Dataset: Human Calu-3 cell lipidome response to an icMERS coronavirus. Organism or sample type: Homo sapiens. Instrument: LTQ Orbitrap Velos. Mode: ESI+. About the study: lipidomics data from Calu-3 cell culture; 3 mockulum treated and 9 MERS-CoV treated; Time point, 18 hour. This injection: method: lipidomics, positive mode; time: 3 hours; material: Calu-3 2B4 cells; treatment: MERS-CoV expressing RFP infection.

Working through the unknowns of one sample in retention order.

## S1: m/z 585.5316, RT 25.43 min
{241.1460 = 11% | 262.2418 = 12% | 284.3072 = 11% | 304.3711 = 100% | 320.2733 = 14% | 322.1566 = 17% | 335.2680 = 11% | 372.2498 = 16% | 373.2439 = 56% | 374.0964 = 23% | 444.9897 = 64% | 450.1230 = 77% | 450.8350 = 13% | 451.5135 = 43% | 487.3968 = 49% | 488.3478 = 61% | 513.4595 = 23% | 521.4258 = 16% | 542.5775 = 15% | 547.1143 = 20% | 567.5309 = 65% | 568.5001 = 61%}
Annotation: Ion formula C36H70N2NaO2+; adduct and structure open. This ion alone may not settle the call. Some main peaks are unassigned, so the spectrum may be mixed.

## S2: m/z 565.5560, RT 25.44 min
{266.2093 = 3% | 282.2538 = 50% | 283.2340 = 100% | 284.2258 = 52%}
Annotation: Tentative composition C36H71N2O2+. The selected precursor is its M+2 isotope peak.

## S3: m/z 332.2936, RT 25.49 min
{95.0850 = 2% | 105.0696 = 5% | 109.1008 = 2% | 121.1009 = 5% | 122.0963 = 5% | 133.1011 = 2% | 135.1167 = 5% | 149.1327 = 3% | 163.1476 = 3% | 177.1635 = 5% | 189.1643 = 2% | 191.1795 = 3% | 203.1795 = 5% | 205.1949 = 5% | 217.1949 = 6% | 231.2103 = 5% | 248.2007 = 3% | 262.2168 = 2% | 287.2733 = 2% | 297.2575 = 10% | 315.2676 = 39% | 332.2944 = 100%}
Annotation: Tentatively the lipid FA 22:4 amide (C22H37NO, [M+H]+). Confidence 0.67.
Assigned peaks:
- 332.2944 C22H38NO+ (precursor)
- 315.2676 C22H35O+ (NH3 lost)
- 297.2575 C22H33+ (H2O + NH3 lost)
- 287.2733 C21H35+ (CH3NO lost)
- 262.2168 C17H28NO+ (C5H10 lost)
- 248.2007 C16H26NO+ (C6H12 lost)
- 231.2103 C17H27+ (C5H11NO lost)
- 217.1949 C16H25+ (C6H13NO lost)
- 205.1949 C15H25+ (C7H13NO lost)
- 203.1795 C15H23+ (C7H15NO lost)
- 191.1795 C14H23+ (C8H15NO lost)
- 189.1643 C14H21+ (C8H17NO lost)
- 177.1635 C13H21+ (C9H17NO lost)
- 163.1476 C12H19+ (C10H19NO lost)
- 149.1327 C11H17+ (C11H21NO lost)
- 135.1167 C10H15+ (C12H23NO lost)
- 133.1011 C10H13+ (C12H25NO lost)
- 122.0963 C8H12N+
- 121.1009 C9H13+
- 109.1008 C8H13+
- 105.0696 C8H9+
- 95.0850 C7H11+

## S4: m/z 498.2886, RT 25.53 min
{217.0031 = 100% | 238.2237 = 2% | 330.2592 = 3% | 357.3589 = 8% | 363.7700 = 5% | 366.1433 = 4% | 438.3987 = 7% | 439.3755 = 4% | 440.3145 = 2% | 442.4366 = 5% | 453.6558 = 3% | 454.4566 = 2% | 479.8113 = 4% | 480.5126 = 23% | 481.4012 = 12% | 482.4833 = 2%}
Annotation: Tentative composition C26H44NO6S+. This scan alone may not settle the call. Confidence 0.52.
Assigned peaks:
- 217.0031 C7H7NO5S+•

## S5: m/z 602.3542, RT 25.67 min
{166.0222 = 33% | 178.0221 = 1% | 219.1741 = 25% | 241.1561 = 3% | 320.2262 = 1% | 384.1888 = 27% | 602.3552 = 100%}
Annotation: [M+Na]+ of C34H49N3O5, probably Cn1c(=O)n(Cc2cc(C(C)(C)C)c(O)c(C(C)(C)C)c2)c(=O)n(Cc2cc(C(C)(C)C)c(O)c(C(C)(C)C)c2)c1=O. Confidence 0.77.
Candidates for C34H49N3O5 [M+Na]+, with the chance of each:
- 0.77 Cn1c(=O)n(Cc2cc(C(C)(C)C)c(O)c(C(C)(C)C)c2)c(=O)n(Cc2cc(C(C)(C)C)c(O)c(C(C)(C)C)c2)c1=O
- 0.23 something else
Assigned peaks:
- 602.3552 C34H49N3NaO5+ (precursor)
- 384.1888 C19H27N3NaO4+
- 241.1561 C15H22NaO+
- 219.1741 C15H23O+ from *Cc1cc(C(C)(C)C)c(O)c(C(C)(C)C)c1
- 166.0222 C4H5N3NaO3+

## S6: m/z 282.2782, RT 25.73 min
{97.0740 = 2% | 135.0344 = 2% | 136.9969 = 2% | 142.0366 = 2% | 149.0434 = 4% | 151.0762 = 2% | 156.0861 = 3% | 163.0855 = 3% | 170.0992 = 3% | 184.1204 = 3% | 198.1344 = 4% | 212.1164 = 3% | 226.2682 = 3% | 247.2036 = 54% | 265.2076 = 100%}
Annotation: Ion formula C18H36NO+; adduct and structure open. This scan alone may not settle the call. Some main peaks are unassigned, so the spectrum may be mixed.

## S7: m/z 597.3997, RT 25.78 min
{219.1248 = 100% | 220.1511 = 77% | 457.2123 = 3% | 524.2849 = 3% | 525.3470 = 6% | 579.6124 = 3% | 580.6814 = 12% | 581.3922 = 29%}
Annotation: Tentative composition C34H53N4O5+. This ion alone may not settle the call.

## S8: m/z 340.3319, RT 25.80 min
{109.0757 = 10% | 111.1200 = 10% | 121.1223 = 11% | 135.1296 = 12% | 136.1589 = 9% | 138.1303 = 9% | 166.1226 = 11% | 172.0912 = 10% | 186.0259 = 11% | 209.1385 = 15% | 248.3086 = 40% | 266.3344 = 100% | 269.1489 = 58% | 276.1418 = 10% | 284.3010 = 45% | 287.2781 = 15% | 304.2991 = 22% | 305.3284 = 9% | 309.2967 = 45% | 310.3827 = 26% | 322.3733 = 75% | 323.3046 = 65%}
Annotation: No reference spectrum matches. No confident formula. By mass alone: 109.0757 C6H9N2+.

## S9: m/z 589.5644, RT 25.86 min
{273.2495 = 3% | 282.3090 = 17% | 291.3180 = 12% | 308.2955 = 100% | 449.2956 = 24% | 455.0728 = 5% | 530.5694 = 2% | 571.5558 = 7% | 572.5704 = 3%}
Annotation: [M+H]+ of C38H72N2O2; probably Ethylene dioleamide, CCCCCCCCC=CCCCCCCCC(=O)NCCNC(=O)CCCCCCCC=CCCCCCCCC or a near isomer. Confidence 0.72.
Candidates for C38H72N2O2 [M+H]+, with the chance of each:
- 0.31 Ethylene dioleamide, CCCCCCCCC=CCCCCCCCC(=O)NCCNC(=O)CCCCCCCC=CCCCCCCCC
- 0.69 something else
Assigned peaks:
- 571.5558 C38H71N2O+ (H2O lost)
- 308.2955 C20H38NO+

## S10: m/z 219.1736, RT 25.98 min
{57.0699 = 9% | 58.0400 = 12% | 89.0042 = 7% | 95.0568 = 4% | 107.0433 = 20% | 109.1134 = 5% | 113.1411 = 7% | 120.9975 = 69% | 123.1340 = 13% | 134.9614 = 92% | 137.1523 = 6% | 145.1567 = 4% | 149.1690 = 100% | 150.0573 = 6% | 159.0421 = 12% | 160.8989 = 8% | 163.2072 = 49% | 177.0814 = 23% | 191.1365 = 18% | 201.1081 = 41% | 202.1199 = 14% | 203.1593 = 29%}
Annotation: Tentative composition C15H23O+. This scan alone may not settle the call.

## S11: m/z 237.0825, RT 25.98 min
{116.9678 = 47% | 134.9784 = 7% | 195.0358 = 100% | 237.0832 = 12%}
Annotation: Likely calcium adduct ion: CaC8H21O3S+. Confidence 0.93.

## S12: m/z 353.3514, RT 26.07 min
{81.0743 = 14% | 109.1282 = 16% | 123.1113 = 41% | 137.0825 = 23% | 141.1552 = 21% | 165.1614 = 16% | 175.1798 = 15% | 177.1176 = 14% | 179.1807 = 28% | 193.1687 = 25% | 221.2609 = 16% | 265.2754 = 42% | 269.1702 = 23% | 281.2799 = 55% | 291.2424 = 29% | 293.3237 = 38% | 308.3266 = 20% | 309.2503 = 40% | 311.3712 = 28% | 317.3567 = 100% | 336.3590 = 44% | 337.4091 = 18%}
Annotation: Tentative composition C22H45N2O+. This scan alone may not settle the call.

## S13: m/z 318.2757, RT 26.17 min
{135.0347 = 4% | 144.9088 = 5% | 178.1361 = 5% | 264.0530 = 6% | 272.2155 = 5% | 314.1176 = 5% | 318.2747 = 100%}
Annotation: Ion formula C19H37NNaO+; adduct and structure open. This ion alone may not settle the call.

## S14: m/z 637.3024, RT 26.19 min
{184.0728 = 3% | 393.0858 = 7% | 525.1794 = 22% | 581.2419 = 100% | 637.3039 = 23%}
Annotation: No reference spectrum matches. Tentative formulas, best first: C33H49O10S+ 0.45. Neutral losses: C4H8 to 581.2419.

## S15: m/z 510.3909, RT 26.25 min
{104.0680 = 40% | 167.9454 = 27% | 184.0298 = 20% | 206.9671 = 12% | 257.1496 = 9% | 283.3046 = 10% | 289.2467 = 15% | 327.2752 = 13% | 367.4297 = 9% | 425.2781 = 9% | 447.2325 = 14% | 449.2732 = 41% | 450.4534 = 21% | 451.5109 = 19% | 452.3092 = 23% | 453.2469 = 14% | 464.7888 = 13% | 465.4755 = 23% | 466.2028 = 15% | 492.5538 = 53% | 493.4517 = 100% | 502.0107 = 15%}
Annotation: Tentative composition C26H57NO6P+.

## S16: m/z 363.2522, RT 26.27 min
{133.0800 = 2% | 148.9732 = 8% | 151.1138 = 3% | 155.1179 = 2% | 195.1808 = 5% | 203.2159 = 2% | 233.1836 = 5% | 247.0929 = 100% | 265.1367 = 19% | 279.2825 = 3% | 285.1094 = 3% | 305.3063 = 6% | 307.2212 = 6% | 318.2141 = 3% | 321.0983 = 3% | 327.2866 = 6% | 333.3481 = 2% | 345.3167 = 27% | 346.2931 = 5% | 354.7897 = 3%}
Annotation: Tentative composition C22H35O4+. This scan alone may not settle the call.

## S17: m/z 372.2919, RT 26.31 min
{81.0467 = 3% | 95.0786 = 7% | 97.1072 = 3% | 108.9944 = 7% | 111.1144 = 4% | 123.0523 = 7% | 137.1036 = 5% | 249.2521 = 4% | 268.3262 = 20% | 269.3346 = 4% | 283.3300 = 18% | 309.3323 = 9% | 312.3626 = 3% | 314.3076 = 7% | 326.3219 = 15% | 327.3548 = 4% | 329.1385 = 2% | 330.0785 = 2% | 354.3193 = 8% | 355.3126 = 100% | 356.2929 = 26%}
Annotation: Ion formula C21H42NO2S+; adduct and structure open. This scan alone may not settle the call.

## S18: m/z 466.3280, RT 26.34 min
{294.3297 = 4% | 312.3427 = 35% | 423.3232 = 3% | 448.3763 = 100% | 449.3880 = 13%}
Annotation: Ion formula C23H49NO6P+; adduct and structure open. This scan alone may not settle the call. Some main peaks are unassigned, so the spectrum may be mixed.

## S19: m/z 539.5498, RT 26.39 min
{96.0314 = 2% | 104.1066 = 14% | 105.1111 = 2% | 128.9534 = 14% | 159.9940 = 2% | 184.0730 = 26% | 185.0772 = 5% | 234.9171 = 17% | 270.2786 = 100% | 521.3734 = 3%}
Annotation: Tentative composition C34H71N2O2+. Confidence 0.73.
Assigned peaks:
- 270.2786 C17H36NO+
- 104.1066 C5H14NO+

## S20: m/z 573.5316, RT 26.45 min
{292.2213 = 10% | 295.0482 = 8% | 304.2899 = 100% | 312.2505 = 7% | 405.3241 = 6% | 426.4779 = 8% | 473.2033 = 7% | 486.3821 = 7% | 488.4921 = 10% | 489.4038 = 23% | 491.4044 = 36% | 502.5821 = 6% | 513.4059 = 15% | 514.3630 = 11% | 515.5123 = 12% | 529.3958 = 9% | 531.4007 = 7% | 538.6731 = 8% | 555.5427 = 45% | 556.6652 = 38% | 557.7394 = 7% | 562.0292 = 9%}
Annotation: Tentative composition C35H70N2NaO2+. This ion alone may not settle the call.

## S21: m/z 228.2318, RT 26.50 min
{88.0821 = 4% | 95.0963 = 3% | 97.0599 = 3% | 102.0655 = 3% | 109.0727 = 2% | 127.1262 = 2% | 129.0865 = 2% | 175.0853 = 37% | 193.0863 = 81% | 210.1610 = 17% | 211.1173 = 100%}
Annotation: Tentative composition C14H30NO+.

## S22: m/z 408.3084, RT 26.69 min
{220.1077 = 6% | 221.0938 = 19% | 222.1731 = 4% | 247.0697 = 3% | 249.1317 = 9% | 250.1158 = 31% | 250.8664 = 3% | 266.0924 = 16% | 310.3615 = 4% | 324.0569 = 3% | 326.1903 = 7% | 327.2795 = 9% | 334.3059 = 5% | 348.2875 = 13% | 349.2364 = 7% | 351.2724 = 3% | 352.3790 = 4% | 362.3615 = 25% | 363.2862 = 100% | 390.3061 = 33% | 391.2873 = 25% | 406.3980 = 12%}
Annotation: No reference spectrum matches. No confident formula. Neutral losses: CH3NO to 363.2862, C2H4O2 to 348.2875.
